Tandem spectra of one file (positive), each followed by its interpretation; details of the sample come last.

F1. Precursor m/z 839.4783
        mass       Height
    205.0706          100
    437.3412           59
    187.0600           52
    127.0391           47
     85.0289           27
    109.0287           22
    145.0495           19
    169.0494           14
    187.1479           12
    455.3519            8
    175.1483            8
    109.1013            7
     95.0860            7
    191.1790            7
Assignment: Tentatively CC(=O)OCC1OC(OC2CCC3(C)C(CCC4(C)C3CC=C3C5CC(C)(C)CCC5(C(=O)OC5OC(CO)C(O)C(O)C5O)C(O)CC34C)C2(C)C)C(O)C(O)C1O or a related isomer (C44H70O15, [M+H]+). Class: Prenol lipids. Estimated probability 0.50. Elutes at 5.7 min.
Peak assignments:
- m/z 85.0289 C4H5O2+
- m/z 95.0860 C7H11+
- m/z 109.0287 C6H5O2+
- m/z 109.1013 C8H13+
- m/z 145.0495 C6H9O4+
- m/z 169.0494 C8H9O4+
- m/z 175.1483 C13H19+
- m/z 187.0600 C8H11O5+
- m/z 187.1479 C14H19+
- m/z 191.1790 C14H23+
- m/z 205.0706 C8H13O6+
- m/z 437.3412 C30H45O2+
- m/z 455.3519 C30H47O3+

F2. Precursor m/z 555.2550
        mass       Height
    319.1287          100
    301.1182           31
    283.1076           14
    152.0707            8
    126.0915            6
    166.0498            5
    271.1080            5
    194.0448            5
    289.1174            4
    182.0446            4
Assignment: Ion C26H39N2O11+, likely [M+H]+ of C26H38N2O11; structure open. Estimated probability 0.76. Elutes at 5.4 min.
Peak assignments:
- m/z 126.0915 C7H12NO+
- m/z 152.0707 C8H10NO2+
- m/z 166.0498 C8H8NO3+
- m/z 182.0446 C8H8NO4+
- m/z 194.0448 C9H8NO4+
- m/z 271.1080 C15H15N2O3+
- m/z 283.1076 C16H15N2O3+
- m/z 289.1174 C15H17N2O4+
- m/z 301.1182 C16H17N2O4+
- m/z 319.1287 C16H19N2O5+

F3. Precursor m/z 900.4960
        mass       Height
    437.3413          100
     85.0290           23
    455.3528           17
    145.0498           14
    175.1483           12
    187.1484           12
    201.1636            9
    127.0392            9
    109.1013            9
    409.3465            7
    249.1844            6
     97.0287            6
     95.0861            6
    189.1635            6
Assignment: Ion C45H74NO17+, likely [M+NH4]+ of C45H70O17; structure open. Estimated probability 0.87. Elutes at 5.4 min.
Peak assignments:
- m/z 85.0290 C4H5O2+
- m/z 95.0861 C7H11+
- m/z 97.0287 C5H5O2+
- m/z 109.1013 C8H13+
- m/z 145.0498 C6H9O4+
- m/z 175.1483 C13H19+
- m/z 187.1484 C14H19+
- m/z 189.1635 C14H21+
- m/z 201.1636 C15H21+
- m/z 249.1844 C16H25O2+
- m/z 409.3465 C29H45O+
- m/z 437.3413 C30H45O2+
- m/z 455.3528 C30H47O3+

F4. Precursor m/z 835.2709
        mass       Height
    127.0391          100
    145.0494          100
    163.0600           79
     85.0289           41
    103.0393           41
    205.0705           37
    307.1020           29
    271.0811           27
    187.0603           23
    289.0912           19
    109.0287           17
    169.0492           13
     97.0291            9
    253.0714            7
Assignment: Ion formula probably C32H51O25+. Estimated probability 0.80. Elutes at 5.7 min.
Peak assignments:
- m/z 85.0289 C4H5O2+
- m/z 97.0291 C5H5O2+
- m/z 103.0393 C4H7O3+
- m/z 109.0287 C6H5O2+
- m/z 145.0494 C6H9O4+
- m/z 163.0600 C6H11O5+
- m/z 169.0492 C8H9O4+
- m/z 187.0603 C8H11O5+
- m/z 205.0705 C8H13O6+
- m/z 253.0714 C12H13O6+
- m/z 271.0811 C12H15O7+
- m/z 289.0912 C12H17O8+
- m/z 307.1020 C12H19O9+

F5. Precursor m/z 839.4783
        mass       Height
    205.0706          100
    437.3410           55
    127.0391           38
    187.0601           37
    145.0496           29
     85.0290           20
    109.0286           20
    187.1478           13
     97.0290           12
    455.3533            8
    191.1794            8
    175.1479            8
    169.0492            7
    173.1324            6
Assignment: Tentatively CC(=O)OCC1OC(OC2CCC3(C)C(CCC4(C)C3CC=C3C5CC(C)(C)CCC5(C(=O)OC5OC(CO)C(O)C(O)C5O)C(O)CC34C)C2(C)C)C(O)C(O)C1O or a related isomer (C44H70O15, [M+H]+). Class: Prenol lipids. Estimated probability 0.50. Elutes at 5.6 min.
Peak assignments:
- m/z 85.0290 C4H5O2+
- m/z 97.0290 C5H5O2+
- m/z 109.0286 C6H5O2+
- m/z 145.0496 C6H9O4+
- m/z 169.0492 C8H9O4+
- m/z 173.1324 C13H17+
- m/z 175.1479 C13H19+
- m/z 187.0601 C8H11O5+
- m/z 187.1478 C14H19+
- m/z 191.1794 C14H23+
- m/z 205.0706 C8H13O6+
- m/z 437.3410 C30H45O2+
- m/z 455.3533 C30H47O3+

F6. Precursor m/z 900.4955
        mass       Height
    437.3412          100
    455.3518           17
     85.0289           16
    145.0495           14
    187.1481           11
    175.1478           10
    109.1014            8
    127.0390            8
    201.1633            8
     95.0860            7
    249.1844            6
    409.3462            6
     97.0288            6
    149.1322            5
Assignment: Ion C45H74NO17+, likely [M+NH4]+ of C45H70O17; structure open. Estimated probability 0.87. Elutes at 5.4 min.
Peak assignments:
- m/z 85.0289 C4H5O2+
- m/z 95.0860 C7H11+
- m/z 97.0288 C5H5O2+
- m/z 109.1014 C8H13+
- m/z 145.0495 C6H9O4+
- m/z 149.1322 C11H17+
- m/z 175.1478 C13H19+
- m/z 187.1481 C14H19+
- m/z 201.1633 C15H21+
- m/z 249.1844 C16H25O2+
- m/z 409.3462 C29H45O+
- m/z 437.3412 C30H45O2+
- m/z 455.3518 C30H47O3+

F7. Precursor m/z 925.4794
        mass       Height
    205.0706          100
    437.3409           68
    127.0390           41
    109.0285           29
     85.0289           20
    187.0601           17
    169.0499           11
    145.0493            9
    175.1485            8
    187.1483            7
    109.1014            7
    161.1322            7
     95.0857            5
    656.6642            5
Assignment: Ion formula probably C47H73O18+. Class: Prenol lipids. Estimated probability 0.78. Elutes at 5.8 min.
Peak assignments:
- m/z 85.0289 C4H5O2+
- m/z 95.0857 C7H11+
- m/z 109.0285 C6H5O2+
- m/z 109.1014 C8H13+
- m/z 145.0493 C6H9O4+
- m/z 161.1322 C12H17+
- m/z 169.0499 C8H9O4+
- m/z 175.1485 C13H19+
- m/z 187.0601 C8H11O5+
- m/z 187.1483 C14H19+
- m/z 205.0706 C8H13O6+
- m/z 437.3409 C30H45O2+

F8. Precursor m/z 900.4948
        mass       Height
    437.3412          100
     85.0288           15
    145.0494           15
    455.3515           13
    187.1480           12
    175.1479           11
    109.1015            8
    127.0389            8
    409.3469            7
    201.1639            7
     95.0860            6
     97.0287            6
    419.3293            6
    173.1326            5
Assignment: Ion C45H74NO17+, likely [M+NH4]+ of C45H70O17; structure open. Estimated probability 0.87. Elutes at 5.7 min.
Peak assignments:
- m/z 85.0288 C4H5O2+
- m/z 95.0860 C7H11+
- m/z 97.0287 C5H5O2+
- m/z 109.1015 C8H13+
- m/z 145.0494 C6H9O4+
- m/z 173.1326 C13H17+
- m/z 175.1479 C13H19+
- m/z 187.1480 C14H19+
- m/z 201.1639 C15H21+
- m/z 409.3469 C29H45O+
- m/z 419.3293 C30H43O+
- m/z 437.3412 C30H45O2+
- m/z 455.3515 C30H47O3+

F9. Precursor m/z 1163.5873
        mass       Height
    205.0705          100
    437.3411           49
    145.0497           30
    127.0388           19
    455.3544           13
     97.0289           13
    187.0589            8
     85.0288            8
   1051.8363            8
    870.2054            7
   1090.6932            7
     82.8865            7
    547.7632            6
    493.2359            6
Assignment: Ion C56H91O25+, likely [M+H]+ of C56H90O25; structure open. Estimated probability 0.84. Elutes at 5.6 min.
Peak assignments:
- m/z 85.0288 C4H5O2+
- m/z 97.0289 C5H5O2+
- m/z 145.0497 C6H9O4+
- m/z 205.0705 C8H13O6+
- m/z 437.3411 C30H45O2+
- m/z 455.3544 C30H47O3+
- m/z 493.2359 C33H33O4+

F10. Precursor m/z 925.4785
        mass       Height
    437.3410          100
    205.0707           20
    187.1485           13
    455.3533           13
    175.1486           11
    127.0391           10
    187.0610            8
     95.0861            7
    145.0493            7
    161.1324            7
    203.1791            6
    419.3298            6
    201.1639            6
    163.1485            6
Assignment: Ion formula probably C47H73O18+. Class: Prenol lipids. Estimated probability 0.78. Elutes at 5.7 min.
Peak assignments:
- m/z 95.0861 C7H11+
- m/z 145.0493 C6H9O4+
- m/z 161.1324 C12H17+
- m/z 163.1485 C12H19+
- m/z 175.1486 C13H19+
- m/z 187.0610 C8H11O5+
- m/z 187.1485 C14H19+
- m/z 201.1639 C15H21+
- m/z 203.1791 C15H23+
- m/z 205.0707 C8H13O6+
- m/z 419.3298 C30H43O+
- m/z 437.3410 C30H45O2+
- m/z 455.3533 C30H47O3+

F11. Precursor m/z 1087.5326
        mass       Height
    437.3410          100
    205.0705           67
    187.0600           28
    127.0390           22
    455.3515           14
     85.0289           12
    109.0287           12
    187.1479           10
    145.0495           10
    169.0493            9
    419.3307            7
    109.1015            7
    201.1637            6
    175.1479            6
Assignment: Ion formula probably C53H83O23+. Class: Prenol lipids. Estimated probability 0.78. Elutes at 5.7 min.
Peak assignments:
- m/z 85.0289 C4H5O2+
- m/z 109.0287 C6H5O2+
- m/z 109.1015 C8H13+
- m/z 145.0495 C6H9O4+
- m/z 169.0493 C8H9O4+
- m/z 175.1479 C13H19+
- m/z 187.0600 C8H11O5+
- m/z 187.1479 C14H19+
- m/z 201.1637 C15H21+
- m/z 205.0705 C8H13O6+
- m/z 419.3307 C30H43O+
- m/z 437.3410 C30H45O2+
- m/z 455.3515 C30H47O3+

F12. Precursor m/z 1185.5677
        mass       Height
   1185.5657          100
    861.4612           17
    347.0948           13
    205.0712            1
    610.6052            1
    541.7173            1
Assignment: Ion formula probably C56H90NaO25+. Estimated probability 0.57. Elutes at 5.5 min.
Ranked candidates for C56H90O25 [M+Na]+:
- 0.26 clethroidoside F, CC(=O)OC1C(OC(C)=O)C23COC4(CCC5C6(C)CCC(OC7OCC(OC8OC(CO)C(O)C(O)C8OC8OCC(O)C(O)C8O)C(O)C7OC7OC(CO)C(O)C(O)C7O)C(C)(C)C6CCC5(C)C4(C)CC2O)C3CC1(C)C
- 0.74 other
Peak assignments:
- m/z 205.0712 C8H13O6+
- m/z 347.0948 C12H20NaO10+
- m/z 861.4612 C44H70NaO15+
- m/z 1185.5657 C56H90NaO25+ (precursor)

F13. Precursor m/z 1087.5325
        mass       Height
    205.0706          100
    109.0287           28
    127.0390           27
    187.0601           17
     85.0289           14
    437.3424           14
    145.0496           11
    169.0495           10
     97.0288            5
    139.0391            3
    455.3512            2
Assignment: Ion formula probably C53H83O23+. Class: Prenol lipids. Estimated probability 0.78. Elutes at 5.8 min.
Peak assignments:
- m/z 85.0289 C4H5O2+
- m/z 97.0288 C5H5O2+
- m/z 109.0287 C6H5O2+
- m/z 145.0496 C6H9O4+
- m/z 169.0495 C8H9O4+
- m/z 187.0601 C8H11O5+
- m/z 205.0706 C8H13O6+
- m/z 437.3424 C30H45O2+

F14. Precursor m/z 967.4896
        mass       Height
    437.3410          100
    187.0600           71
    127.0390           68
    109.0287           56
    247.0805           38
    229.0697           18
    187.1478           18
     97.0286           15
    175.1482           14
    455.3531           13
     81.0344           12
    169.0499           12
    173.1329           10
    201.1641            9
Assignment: Ion C49H75O19+, likely [M+H]+ of C49H74O19; structure open. Estimated probability 0.71. Elutes at 5.6 min.
Peak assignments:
- m/z 81.0344 C5H5O+
- m/z 97.0286 C5H5O2+
- m/z 109.0287 C6H5O2+
- m/z 169.0499 C8H9O4+
- m/z 173.1329 C13H17+
- m/z 175.1482 C13H19+
- m/z 187.0600 C8H11O5+
- m/z 187.1478 C14H19+
- m/z 201.1641 C15H21+
- m/z 229.0697 C10H13O6+
- m/z 247.0805 C10H15O7+
- m/z 437.3410 C30H45O2+
- m/z 455.3531 C30H47O3+

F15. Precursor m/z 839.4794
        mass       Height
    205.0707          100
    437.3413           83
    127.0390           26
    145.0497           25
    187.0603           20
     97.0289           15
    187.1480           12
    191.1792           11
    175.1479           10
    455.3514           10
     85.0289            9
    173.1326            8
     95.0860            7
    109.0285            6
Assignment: Tentatively CC(=O)OCC1OC(OC2CCC3(C)C(CCC4(C)C3CC=C3C5CC(C)(C)CCC5(C(=O)OC5OC(CO)C(O)C(O)C5O)C(O)CC34C)C2(C)C)C(O)C(O)C1O or a related isomer (C44H70O15, [M+H]+). Class: Prenol lipids. Estimated probability 0.50. Elutes at 5.5 min.
Peak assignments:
- m/z 85.0289 C4H5O2+
- m/z 95.0860 C7H11+
- m/z 97.0289 C5H5O2+
- m/z 109.0285 C6H5O2+
- m/z 145.0497 C6H9O4+
- m/z 173.1326 C13H17+
- m/z 175.1479 C13H19+
- m/z 187.0603 C8H11O5+
- m/z 187.1480 C14H19+
- m/z 191.1792 C14H23+
- m/z 205.0707 C8H13O6+
- m/z 437.3413 C30H45O2+
- m/z 455.3514 C30H47O3+

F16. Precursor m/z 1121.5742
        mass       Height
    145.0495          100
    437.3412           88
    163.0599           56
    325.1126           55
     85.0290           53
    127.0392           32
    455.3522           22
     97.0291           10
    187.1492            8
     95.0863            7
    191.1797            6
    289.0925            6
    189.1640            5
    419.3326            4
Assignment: Tentatively CC1(C)CCC2(C(=O)O)CCC3(C)C(=CCC4C5(C)CCC(OC6OC(CO)C(O)C(OC7OC(CO)C(O)C(OC8OC(CO)C(O)C(O)C8O)C7O)C6OC6OC(CO)C(O)C(O)C6O)C(C)(CO)C5CCC43C)C2C1 or a related isomer (C54H88O24, [M+H]+). Estimated probability 0.52. Elutes at 5.3 min.
Peak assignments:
- m/z 85.0290 C4H5O2+
- m/z 95.0863 C7H11+
- m/z 97.0291 C5H5O2+
- m/z 145.0495 C6H9O4+
- m/z 163.0599 C6H11O5+
- m/z 187.1492 C14H19+
- m/z 189.1640 C14H21+
- m/z 191.1797 C14H23+
- m/z 289.0925 C12H17O8+
- m/z 325.1126 C12H21O10+
- m/z 419.3326 C30H43O+
- m/z 437.3412 C30H45O2+
- m/z 455.3522 C30H47O3+

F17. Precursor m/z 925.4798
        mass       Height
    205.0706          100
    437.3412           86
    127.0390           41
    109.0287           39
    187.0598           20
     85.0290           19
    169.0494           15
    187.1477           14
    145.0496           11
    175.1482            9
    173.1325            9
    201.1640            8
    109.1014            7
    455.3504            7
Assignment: Ion formula probably C47H73O18+. Class: Prenol lipids. Estimated probability 0.78. Elutes at 5.8 min.
Peak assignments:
- m/z 85.0290 C4H5O2+
- m/z 109.0287 C6H5O2+
- m/z 109.1014 C8H13+
- m/z 145.0496 C6H9O4+
- m/z 169.0494 C8H9O4+
- m/z 173.1325 C13H17+
- m/z 175.1482 C13H19+
- m/z 187.0598 C8H11O5+
- m/z 187.1477 C14H19+
- m/z 201.1640 C15H21+
- m/z 205.0706 C8H13O6+
- m/z 437.3412 C30H45O2+
- m/z 455.3504 C30H47O3+

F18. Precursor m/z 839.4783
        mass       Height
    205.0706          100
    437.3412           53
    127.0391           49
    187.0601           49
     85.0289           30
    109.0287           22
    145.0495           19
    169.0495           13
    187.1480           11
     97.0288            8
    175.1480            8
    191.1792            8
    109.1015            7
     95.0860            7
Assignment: Tentatively CC(=O)OCC1OC(OC2CCC3(C)C(CCC4(C)C3CC=C3C5CC(C)(C)CCC5(C(=O)OC5OC(CO)C(O)C(O)C5O)C(O)CC34C)C2(C)C)C(O)C(O)C1O or a related isomer (C44H70O15, [M+H]+). Class: Prenol lipids. Estimated probability 0.50. Elutes at 5.6 min.
Peak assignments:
- m/z 85.0289 C4H5O2+
- m/z 95.0860 C7H11+
- m/z 97.0288 C5H5O2+
- m/z 109.0287 C6H5O2+
- m/z 109.1015 C8H13+
- m/z 145.0495 C6H9O4+
- m/z 169.0495 C8H9O4+
- m/z 175.1480 C13H19+
- m/z 187.0601 C8H11O5+
- m/z 187.1480 C14H19+
- m/z 191.1792 C14H23+
- m/z 205.0706 C8H13O6+
- m/z 437.3412 C30H45O2+

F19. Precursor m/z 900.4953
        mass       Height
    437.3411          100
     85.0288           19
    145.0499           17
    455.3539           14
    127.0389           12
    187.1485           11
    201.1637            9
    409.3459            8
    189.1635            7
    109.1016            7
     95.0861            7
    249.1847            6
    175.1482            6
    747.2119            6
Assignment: Ion C45H74NO17+, likely [M+NH4]+ of C45H70O17; structure open. Estimated probability 0.87. Elutes at 5.7 min.
Peak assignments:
- m/z 85.0288 C4H5O2+
- m/z 95.0861 C7H11+
- m/z 109.1016 C8H13+
- m/z 145.0499 C6H9O4+
- m/z 175.1482 C13H19+
- m/z 187.1485 C14H19+
- m/z 189.1635 C14H21+
- m/z 201.1637 C15H21+
- m/z 249.1847 C16H25O2+
- m/z 409.3459 C29H45O+
- m/z 437.3411 C30H45O2+
- m/z 455.3539 C30H47O3+

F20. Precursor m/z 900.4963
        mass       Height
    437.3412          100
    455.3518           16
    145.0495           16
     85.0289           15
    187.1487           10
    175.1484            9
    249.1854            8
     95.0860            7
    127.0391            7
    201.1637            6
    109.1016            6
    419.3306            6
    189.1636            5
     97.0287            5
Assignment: Ion C45H74NO17+, likely [M+NH4]+ of C45H70O17; structure open. Estimated probability 0.87. Elutes at 5.6 min.
Peak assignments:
- m/z 85.0289 C4H5O2+
- m/z 95.0860 C7H11+
- m/z 97.0287 C5H5O2+
- m/z 109.1016 C8H13+
- m/z 145.0495 C6H9O4+
- m/z 175.1484 C13H19+
- m/z 187.1487 C14H19+
- m/z 189.1636 C14H21+
- m/z 201.1637 C15H21+
- m/z 249.1854 C16H25O2+
- m/z 419.3306 C30H43O+
- m/z 437.3412 C30H45O2+
- m/z 455.3518 C30H47O3+

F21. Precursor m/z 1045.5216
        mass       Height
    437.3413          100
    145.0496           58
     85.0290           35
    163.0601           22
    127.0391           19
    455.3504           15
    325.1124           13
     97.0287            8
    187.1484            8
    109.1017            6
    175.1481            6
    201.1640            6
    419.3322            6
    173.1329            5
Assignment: Ion C51H81O22+, likely [M+H]+ of C51H80O22; structure open. Estimated probability 0.74. Elutes at 5.4 min.
Peak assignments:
- m/z 85.0290 C4H5O2+
- m/z 97.0287 C5H5O2+
- m/z 109.1017 C8H13+
- m/z 145.0496 C6H9O4+
- m/z 163.0601 C6H11O5+
- m/z 173.1329 C13H17+
- m/z 175.1481 C13H19+
- m/z 187.1484 C14H19+
- m/z 201.1640 C15H21+
- m/z 325.1124 C12H21O10+
- m/z 419.3322 C30H43O+
- m/z 437.3413 C30H45O2+
- m/z 455.3504 C30H47O3+

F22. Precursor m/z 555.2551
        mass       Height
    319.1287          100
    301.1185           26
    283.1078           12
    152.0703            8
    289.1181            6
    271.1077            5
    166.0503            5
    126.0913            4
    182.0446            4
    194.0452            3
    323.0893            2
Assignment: Ion C26H39N2O11+, likely [M+H]+ of C26H38N2O11; structure open. Estimated probability 0.76. Elutes at 5.4 min.
Peak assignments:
- m/z 152.0703 C8H10NO2+
- m/z 166.0503 C8H8NO3+
- m/z 271.1077 C15H15N2O3+
- m/z 283.1078 C16H15N2O3+
- m/z 289.1181 C15H17N2O4+
- m/z 301.1185 C16H17N2O4+
- m/z 319.1287 C16H19N2O5+

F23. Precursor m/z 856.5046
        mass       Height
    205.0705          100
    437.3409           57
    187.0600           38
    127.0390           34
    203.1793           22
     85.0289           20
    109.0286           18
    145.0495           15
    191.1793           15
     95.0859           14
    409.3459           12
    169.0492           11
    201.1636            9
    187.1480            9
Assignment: Tentatively CC(=O)OCC1OC(OC2CCC3(C)C(CCC4(C)C3CC=C3C5CC(C)(C)CCC5(C(=O)OC5OC(CO)C(O)C(O)C5O)C(O)CC34C)C2(C)C)C(O)C(O)C1O or a related isomer (C44H70O15, [M+NH4]+). Class: Prenol lipids. Estimated probability 0.51. Elutes at 5.7 min.
Ranked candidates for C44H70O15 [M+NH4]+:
- 0.09 CC(=O)OCC1OC(OC2CCC3(C)C(CCC4(C)C3CC=C3C5CC(C)(C)CCC5(C(=O)OC5OC(CO)C(O)C(O)C5O)C(O)CC34C)C2(C)C)C(O)C(O)C1O
- 0.07 CC(=O)OCC1OC(OC(=O)C23CCC(C)(C)CC2C2=CCC4C5(C)CCC(OC6OC(CO)C(O)C(O)C6O)C(C)(C)C5CCC4(C)C2(C)CC3O)C(O)C(O)C1O
- 0.84 other
Peak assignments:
- m/z 85.0289 C4H5O2+
- m/z 95.0859 C7H11+
- m/z 109.0286 C6H5O2+
- m/z 145.0495 C6H9O4+
- m/z 169.0492 C8H9O4+
- m/z 187.0600 C8H11O5+
- m/z 187.1480 C14H19+
- m/z 191.1793 C14H23+
- m/z 201.1636 C15H21+
- m/z 203.1793 C15H23+
- m/z 205.0705 C8H13O6+
- m/z 409.3459 C29H45O+
- m/z 437.3409 C30H45O2+

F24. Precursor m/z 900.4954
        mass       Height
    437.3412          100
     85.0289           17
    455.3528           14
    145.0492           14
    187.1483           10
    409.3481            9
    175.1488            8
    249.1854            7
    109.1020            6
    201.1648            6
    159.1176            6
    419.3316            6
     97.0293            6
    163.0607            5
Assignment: Ion C45H74NO17+, likely [M+NH4]+ of C45H70O17; structure open. Estimated probability 0.87. Elutes at 5.8 min.
Peak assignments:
- m/z 85.0289 C4H5O2+
- m/z 97.0293 C5H5O2+
- m/z 109.1020 C8H13+
- m/z 145.0492 C6H9O4+
- m/z 159.1176 C12H15+
- m/z 163.0607 C6H11O5+
- m/z 175.1488 C13H19+
- m/z 187.1483 C14H19+
- m/z 201.1648 C15H21+
- m/z 249.1854 C16H25O2+
- m/z 409.3481 C29H45O+
- m/z 419.3316 C30H43O+
- m/z 437.3412 C30H45O2+
- m/z 455.3528 C30H47O3+

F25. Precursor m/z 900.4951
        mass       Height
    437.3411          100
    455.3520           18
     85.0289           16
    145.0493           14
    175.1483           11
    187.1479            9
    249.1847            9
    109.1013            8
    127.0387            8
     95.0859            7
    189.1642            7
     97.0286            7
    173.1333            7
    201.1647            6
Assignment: Ion C45H74NO17+, likely [M+NH4]+ of C45H70O17; structure open. Estimated probability 0.87. Elutes at 5.8 min.
Peak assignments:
- m/z 85.0289 C4H5O2+
- m/z 95.0859 C7H11+
- m/z 97.0286 C5H5O2+
- m/z 109.1013 C8H13+
- m/z 145.0493 C6H9O4+
- m/z 173.1333 C13H17+
- m/z 175.1483 C13H19+
- m/z 187.1479 C14H19+
- m/z 189.1642 C14H21+
- m/z 201.1647 C15H21+
- m/z 249.1847 C16H25O2+
- m/z 437.3411 C30H45O2+
- m/z 455.3520 C30H47O3+

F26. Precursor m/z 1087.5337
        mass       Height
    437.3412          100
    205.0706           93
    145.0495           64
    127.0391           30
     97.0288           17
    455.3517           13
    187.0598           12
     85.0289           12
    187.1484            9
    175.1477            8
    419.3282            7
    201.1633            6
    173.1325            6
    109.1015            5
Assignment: Ion formula probably C53H83O23+. Class: Prenol lipids. Estimated probability 0.78. Elutes at 5.6 min.
Peak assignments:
- m/z 85.0289 C4H5O2+
- m/z 97.0288 C5H5O2+
- m/z 109.1015 C8H13+
- m/z 145.0495 C6H9O4+
- m/z 173.1325 C13H17+
- m/z 175.1477 C13H19+
- m/z 187.0598 C8H11O5+
- m/z 187.1484 C14H19+
- m/z 201.1633 C15H21+
- m/z 205.0706 C8H13O6+
- m/z 437.3412 C30H45O2+
- m/z 455.3517 C30H47O3+

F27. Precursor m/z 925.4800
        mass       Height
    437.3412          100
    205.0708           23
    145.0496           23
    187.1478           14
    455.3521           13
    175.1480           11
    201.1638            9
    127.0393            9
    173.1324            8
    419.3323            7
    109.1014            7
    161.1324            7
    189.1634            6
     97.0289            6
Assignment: Ion formula probably C47H73O18+. Class: Prenol lipids. Estimated probability 0.78. Elutes at 5.6 min.
Peak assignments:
- m/z 97.0289 C5H5O2+
- m/z 109.1014 C8H13+
- m/z 145.0496 C6H9O4+
- m/z 161.1324 C12H17+
- m/z 173.1324 C13H17+
- m/z 175.1480 C13H19+
- m/z 187.1478 C14H19+
- m/z 189.1634 C14H21+
- m/z 201.1638 C15H21+
- m/z 205.0708 C8H13O6+
- m/z 419.3323 C30H43O+
- m/z 437.3412 C30H45O2+
- m/z 455.3521 C30H47O3+

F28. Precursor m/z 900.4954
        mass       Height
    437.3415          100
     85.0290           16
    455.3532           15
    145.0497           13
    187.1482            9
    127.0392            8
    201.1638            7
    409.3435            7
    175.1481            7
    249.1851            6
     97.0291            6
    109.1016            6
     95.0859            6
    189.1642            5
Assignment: Ion C45H74NO17+, likely [M+NH4]+ of C45H70O17; structure open. Estimated probability 0.86. Elutes at 5.4 min.
Peak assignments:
- m/z 85.0290 C4H5O2+
- m/z 95.0859 C7H11+
- m/z 97.0291 C5H5O2+
- m/z 109.1016 C8H13+
- m/z 145.0497 C6H9O4+
- m/z 175.1481 C13H19+
- m/z 187.1482 C14H19+
- m/z 189.1642 C14H21+
- m/z 201.1638 C15H21+
- m/z 249.1851 C16H25O2+
- m/z 437.3415 C30H45O2+
- m/z 455.3532 C30H47O3+

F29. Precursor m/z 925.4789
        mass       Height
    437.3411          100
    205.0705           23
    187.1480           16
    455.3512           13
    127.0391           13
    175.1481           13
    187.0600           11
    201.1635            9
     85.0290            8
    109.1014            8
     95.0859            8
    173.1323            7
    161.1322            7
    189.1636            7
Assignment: Ion formula probably C47H73O18+. Class: Prenol lipids. Estimated probability 0.78. Elutes at 5.7 min.
Peak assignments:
- m/z 85.0290 C4H5O2+
- m/z 95.0859 C7H11+
- m/z 109.1014 C8H13+
- m/z 161.1322 C12H17+
- m/z 173.1323 C13H17+
- m/z 175.1481 C13H19+
- m/z 187.0600 C8H11O5+
- m/z 187.1480 C14H19+
- m/z 189.1636 C14H21+
- m/z 201.1635 C15H21+
- m/z 205.0705 C8H13O6+
- m/z 437.3411 C30H45O2+
- m/z 455.3512 C30H47O3+

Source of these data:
Species: Ananas comosus
Mass spectrometer: Orbitrap Fusion
Study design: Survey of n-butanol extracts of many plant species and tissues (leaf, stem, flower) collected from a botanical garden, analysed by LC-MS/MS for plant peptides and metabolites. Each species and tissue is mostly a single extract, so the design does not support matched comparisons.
Setting: botanical garden, adult live plants
Material: leaf
Project: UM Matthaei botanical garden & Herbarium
